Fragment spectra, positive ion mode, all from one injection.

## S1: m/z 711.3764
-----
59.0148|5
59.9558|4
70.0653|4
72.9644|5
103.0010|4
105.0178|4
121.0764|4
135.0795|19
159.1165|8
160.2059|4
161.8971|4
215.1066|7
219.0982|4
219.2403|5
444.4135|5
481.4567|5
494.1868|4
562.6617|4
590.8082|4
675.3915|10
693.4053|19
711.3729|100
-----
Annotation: Fragments with one fitting formula: 159.1165 C12H15+, 135.0795 C9H11O+, 105.0178 C3H5O4+, 70.0653 C4H8N+. Formula: undetermined. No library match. Observed at 326 s.

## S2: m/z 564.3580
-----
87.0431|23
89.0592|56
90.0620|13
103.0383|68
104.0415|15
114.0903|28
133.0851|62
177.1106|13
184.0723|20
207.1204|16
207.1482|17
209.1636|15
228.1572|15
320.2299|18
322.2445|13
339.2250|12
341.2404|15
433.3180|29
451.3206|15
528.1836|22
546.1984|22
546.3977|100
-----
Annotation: Tentative composition C24H54NO13+. Observed at 233 s.

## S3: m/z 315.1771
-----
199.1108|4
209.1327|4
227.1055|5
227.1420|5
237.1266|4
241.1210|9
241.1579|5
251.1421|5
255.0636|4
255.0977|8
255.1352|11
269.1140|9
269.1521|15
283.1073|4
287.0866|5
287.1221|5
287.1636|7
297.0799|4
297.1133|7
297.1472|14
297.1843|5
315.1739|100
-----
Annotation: Reads as calcium adduct ion (CaC14H31N2OS+). Observed at 303 s.

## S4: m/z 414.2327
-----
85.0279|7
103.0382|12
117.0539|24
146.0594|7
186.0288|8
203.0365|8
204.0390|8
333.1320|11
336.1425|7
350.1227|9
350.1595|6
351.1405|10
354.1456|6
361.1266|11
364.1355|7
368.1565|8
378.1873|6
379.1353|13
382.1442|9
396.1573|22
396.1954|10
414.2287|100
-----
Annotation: Fragments with one fitting formula: 117.0539 C5H9O3+, 103.0382 C4H7O3+, 85.0279 C4H5O2+. Formula: undetermined. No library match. Observed at 226 s.

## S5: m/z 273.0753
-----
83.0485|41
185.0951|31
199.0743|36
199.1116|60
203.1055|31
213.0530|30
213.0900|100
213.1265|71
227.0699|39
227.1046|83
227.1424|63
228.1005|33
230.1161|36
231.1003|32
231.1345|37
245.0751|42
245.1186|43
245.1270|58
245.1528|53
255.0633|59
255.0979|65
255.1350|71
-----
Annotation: Precursor loses H2O to 255.0633, CH2O2 to 227.0699, C2H4O2 to 213.0530, C2H2O3 to 199.0743. Fragments with one fitting formula: 83.0485 C5H7O+. Formula: undetermined. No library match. Observed at 310 s.

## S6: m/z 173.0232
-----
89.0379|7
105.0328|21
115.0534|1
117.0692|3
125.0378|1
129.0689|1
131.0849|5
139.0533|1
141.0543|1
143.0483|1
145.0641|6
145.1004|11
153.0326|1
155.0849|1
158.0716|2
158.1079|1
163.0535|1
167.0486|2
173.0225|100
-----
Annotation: Tentative composition C10H5O3+. Observed at 341 s.
Ranked candidates for C10H4O3 [M+H]+: naphtho[2,3-b]oxirene-2,7-dione, O=c1c2oc=2c(=O)c2ccccc12, p=7% | naphtho[1,2-b]oxirene-2,3-dione, O=c1c2oc=2c2ccccc2c1=O, p=4% | none of these, p=89%
Peaks: 89.0379 C7H5+ (loss of C3O3) | 173.0225 precursor

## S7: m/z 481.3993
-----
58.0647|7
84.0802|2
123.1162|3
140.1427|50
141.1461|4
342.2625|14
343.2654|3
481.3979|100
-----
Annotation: Likely formula C28H52N2O4 ([M+H]+, ion C28H53N2O4+). Likely class: Fatty Acyls. Observed at 320 s.
Ranked candidates for C28H52N2O4 [M+H]+: Bis(2,2,6,6-tetramethyl-4-piperidyl)sebacate, CC1(C)CC(OC(=O)CCCCCCCCC(=O)OC2CC(C)(C)NC(C)(C)C2)CC(C)(C)N1, p=30% | CCCCCCCC(C(=O)OC1CC(C)(C)NC(C)(C)C1)C(=O)OC1CC(C)(C)NC(C)(C)C1, p=4% | none of these, p=66%
Peaks: 58.0647 C3H8N+ | 123.1162 C9H15+ | 140.1427 C9H18N+ | 342.2625 C19H36NO4+ | 481.3979 precursor

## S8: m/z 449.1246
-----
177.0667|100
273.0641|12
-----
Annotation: [M+H]+ of C15H31O9P3; best candidate, uncertain: CCC1(COP(C)(=O)OCC2(CC)COP(C)(=O)OC2)COP(C)(=O)OC1. Likely class: Organic phosphonic acids and derivatives. Observed at 230 s.
Ranked candidates for C15H31O9P3 [M+H]+: CCC1(COP(C)(=O)OCC2(CC)COP(C)(=O)OC2)COP(C)(=O)OC1, p=67% | none of these, p=33%
Peaks: 177.0667 C7H14O3P+ | 273.0641 C8H19O6P2+

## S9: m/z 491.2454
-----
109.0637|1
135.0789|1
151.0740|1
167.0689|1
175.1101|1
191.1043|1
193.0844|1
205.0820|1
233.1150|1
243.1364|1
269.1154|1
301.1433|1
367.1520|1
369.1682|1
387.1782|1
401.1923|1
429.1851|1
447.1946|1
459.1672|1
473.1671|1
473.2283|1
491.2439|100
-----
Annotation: The ion is C21H40NaO11+. This ion alone may not settle the call. Observed at 323 s.

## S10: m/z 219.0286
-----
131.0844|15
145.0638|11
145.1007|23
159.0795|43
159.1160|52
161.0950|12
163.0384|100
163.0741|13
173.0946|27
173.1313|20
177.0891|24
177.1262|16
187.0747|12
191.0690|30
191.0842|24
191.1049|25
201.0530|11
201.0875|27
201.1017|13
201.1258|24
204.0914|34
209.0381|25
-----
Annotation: Tentative composition C11H7O5+. Observed at 341 s.

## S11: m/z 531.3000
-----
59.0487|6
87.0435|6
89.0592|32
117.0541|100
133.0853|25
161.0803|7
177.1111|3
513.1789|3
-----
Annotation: [M+H]+ of C23H46O13; best candidate, uncertain: COC(=O)COCCOCCOCCOCCOCCOCCOCCOCCOCCOCCO. Likely class: Carboxylic acids and derivatives. Observed at 270 s.
Ranked candidates for C23H46O13 [M+H]+: COC(=O)COCCOCCOCCOCCOCCOCCOCCOCCOCCOCCO, p=67% | O=C(O)CCOCCOCCOCCOCCOCCOCCOCCOCCOCCOCCO, p=3% | none of these, p=30%
Peaks: 59.0487 C3H7O+ | 87.0435 C4H7O2+ | 89.0592 C4H9O2+ | 117.0541 C5H9O3+ | 133.0853 C6H13O3+ | 161.0803 C7H13O4+

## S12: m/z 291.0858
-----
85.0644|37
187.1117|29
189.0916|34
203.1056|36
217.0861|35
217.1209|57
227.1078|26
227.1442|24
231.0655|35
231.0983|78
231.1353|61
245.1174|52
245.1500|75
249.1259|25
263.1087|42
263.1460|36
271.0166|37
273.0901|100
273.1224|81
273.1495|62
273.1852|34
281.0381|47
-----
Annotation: Tentative composition C15H15O6+. Observed at 310 s.

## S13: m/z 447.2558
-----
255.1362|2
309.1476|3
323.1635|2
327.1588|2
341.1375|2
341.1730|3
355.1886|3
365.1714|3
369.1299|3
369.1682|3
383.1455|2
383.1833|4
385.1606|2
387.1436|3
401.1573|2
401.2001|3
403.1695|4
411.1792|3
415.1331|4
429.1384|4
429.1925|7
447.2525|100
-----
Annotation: The ion is C20H40NaO9+. This ion alone may not settle the call. Observed at 332 s.

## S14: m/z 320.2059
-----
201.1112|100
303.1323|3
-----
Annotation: Tentative formulas, best first: C15H30NO6+, score 0.38. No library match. Observed at 171 s.

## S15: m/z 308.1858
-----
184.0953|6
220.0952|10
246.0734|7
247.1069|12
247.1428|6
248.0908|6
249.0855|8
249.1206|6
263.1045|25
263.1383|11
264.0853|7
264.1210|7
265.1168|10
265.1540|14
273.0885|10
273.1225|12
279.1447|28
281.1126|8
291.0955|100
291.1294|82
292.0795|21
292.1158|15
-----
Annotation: Reads as metal adduct ion. Observed at 111 s.

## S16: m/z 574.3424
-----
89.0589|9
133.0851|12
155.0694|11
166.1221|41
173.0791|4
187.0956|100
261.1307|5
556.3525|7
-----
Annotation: Tentative composition C25H52NO13+. Observed at 337 s.
Peaks: 89.0589 C4H9O2+ | 133.0851 C6H13O3+ | 155.0694 C8H11O3+ | 166.1221 C10H16NO+ | 173.0791 C8H13O4+ | 187.0956 C9H15O4+

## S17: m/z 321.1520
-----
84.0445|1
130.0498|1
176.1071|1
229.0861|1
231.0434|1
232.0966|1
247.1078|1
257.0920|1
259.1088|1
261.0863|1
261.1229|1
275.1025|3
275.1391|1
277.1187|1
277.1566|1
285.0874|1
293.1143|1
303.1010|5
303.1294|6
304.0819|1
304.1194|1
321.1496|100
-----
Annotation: The ion is C12H26NaO8+. This ion alone may not settle the call. Observed at 106 s.

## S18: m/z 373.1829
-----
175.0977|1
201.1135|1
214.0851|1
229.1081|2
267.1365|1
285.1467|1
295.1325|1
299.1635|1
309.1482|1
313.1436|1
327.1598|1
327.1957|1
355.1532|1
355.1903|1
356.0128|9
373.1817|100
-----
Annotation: Reads as metal adduct ion. Observed at 327 s.

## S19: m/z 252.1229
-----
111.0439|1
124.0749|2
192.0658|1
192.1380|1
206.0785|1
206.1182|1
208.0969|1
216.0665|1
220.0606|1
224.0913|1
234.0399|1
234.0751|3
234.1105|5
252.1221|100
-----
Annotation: Likely formula C13H17NO4 ([M+H]+, ion C13H18NO4+). Observed at 62 s.
Peaks: 111.0439 C6H7O2+ | 124.0749 C7H10NO+ | 224.0913 C11H14NO4+ (loss of C2H4) | 234.1105 C13H16NO3+ (loss of H2O) | 252.1221 precursor

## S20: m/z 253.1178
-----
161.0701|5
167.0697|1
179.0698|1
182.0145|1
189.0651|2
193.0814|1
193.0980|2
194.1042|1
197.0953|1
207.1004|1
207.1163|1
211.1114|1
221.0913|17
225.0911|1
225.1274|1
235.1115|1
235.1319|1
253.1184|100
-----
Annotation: Likely formula C12H16N2O4 ([M+H]+, ion C12H17N2O4+). Observed at 299 s.
Ranked candidates for C12H16N2O4 [M+H]+: methyl 3-[5-(3-methoxy-3-oxopropyl)pyrazin-2-yl]propanoate, COC(=O)CCc1cnc(CCC(=O)OC)cn1, p=11% | COC(=O)Nc1cc(C)c(NC(=O)OC)cc1C (in silico), p=3% | none of these, p=86%
Peaks: 161.0701 C9H9N2O+ (loss of C3H8O3) | 179.0698 C10H11O3+ (loss of C2H6N2O) | 189.0651 C10H9N2O2+ (loss of C2H8O2) | 221.0913 C11H13N2O3+ (loss of CH4O) | 253.1184 precursor

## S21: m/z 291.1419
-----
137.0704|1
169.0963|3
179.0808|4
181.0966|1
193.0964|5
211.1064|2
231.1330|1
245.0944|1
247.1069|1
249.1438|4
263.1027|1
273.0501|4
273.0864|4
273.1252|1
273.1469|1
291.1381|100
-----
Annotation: Fragments with one fitting formula: 169.0963 C8H13N2O2+, 137.0704 C7H9N2O+. Formula: undetermined. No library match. Observed at 66 s.

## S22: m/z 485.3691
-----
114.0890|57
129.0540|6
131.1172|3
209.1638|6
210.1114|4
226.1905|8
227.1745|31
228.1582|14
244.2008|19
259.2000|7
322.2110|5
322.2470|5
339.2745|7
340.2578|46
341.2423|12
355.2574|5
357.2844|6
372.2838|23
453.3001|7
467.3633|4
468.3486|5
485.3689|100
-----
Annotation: Likely formula C25H48N4O5 ([M+H]+, ion C25H49N4O5+). Observed at 246 s.
Peaks: 129.0540 C6H9O3+ | 131.1172 C6H15N2O+ | 209.1638 C12H21N2O+ | 210.1114 C11H16NO3+ | 226.1905 C12H24N3O+ | 227.1745 C12H23N2O2+ | 228.1582 C12H22NO3+ | 244.2008 C12H26N3O2+ | 259.2000 C13H27N2O3+ | 322.2470 C18H32N3O2+ | 339.2745 C18H35N4O2+ | 340.2578 C18H34N3O3+ | 341.2423 C18H33N2O4+ | 355.2574 C19H35N2O4+ | 357.2844 C18H37N4O3+ | 372.2838 C19H38N3O4+ | 485.3689 precursor

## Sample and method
Source given for the study: environmental samples
Mass spectrometer: LTQ Orbitrap Elite
Preparation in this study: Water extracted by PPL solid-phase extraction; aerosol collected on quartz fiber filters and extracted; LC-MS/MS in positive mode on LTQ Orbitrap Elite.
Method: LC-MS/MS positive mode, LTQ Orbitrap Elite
Material: seawater or river water
Setting: pier ocean water
Extract: PPL solid-phase extraction
Latitude and longitude as deposited: 32.87 N, 117.26 W
Project: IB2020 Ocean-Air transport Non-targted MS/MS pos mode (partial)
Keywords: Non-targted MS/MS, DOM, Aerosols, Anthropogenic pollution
